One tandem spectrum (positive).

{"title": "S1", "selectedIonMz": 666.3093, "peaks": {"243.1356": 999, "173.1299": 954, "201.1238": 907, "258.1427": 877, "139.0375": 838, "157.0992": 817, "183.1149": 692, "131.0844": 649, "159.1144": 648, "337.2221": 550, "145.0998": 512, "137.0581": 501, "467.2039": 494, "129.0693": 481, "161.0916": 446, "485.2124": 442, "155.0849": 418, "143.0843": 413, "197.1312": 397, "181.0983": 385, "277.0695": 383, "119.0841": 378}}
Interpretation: Tentatively Natamycin, CC1CC=CC=CC=CC=CC(OC2OC(C)C(O)C(N)C2O)CC2OC(O)(CC(O)CC3OC3C=CC(=O)O1)CC(O)C2C(=O)O (C33H47NO13, [M+H]+). RT = 298 s.
Annotated peaks: 485.2124 = C27H33O8+; 337.2221 = C16H33O7+; 277.0695 = C14H13O6+; 243.1356 = C16H19O2+; 197.1312 = C15H17+; 155.0849 = C12H11+; 145.0998 = C11H13+; 143.0843 = C11H11+; 139.0375 = C7H7O3+; 131.0844 = C10H11+; 129.0693 = C10H9+; 119.0841 = C9H11+
Ranked candidates for C33H47NO13 [M+H]+: Natamycin, CC1CC=CC=CC=CC=CC(OC2OC(C)C(O)C(N)C2O)CC2OC(O)(CC(O)CC3OC3C=CC(=O)O1)CC(O)C2C(=O)O (0.56); CC1CC=CC=CC=CC=CC(OC2OC(C)C(N)C(O)C2O)CC2OC(O)(CC(O)CC3OC3C=CC(=O)O1)CC(O)C2C(=O)O (0.21); CC1CC=CC=CC=CC=CC(OC2OC(C)C(O)C(N)C2O)CC(O)C(C(=O)O)C(O)CC(=O)CC(O)CC2OC2C=CC(=O)O1 (0.10); CC1CC=CC=CC=CC=CC(OC2OC(C)C3OC3(N)C2O)CC2OC(O)(CC(O)CC3OC3C=CC(=O)O1)CC(O)C2OCO (0.04); other (0.09)

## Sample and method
Source given for the study: food metagenome
Mass spectrometer: maXis
Preparation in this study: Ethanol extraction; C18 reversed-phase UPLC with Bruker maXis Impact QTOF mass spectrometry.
Material: food
Extract: ethanol
Method: C18 RP-UPLC, Bruker maXis Impact QTOF
Project: ONR - Human Diet - QTOF
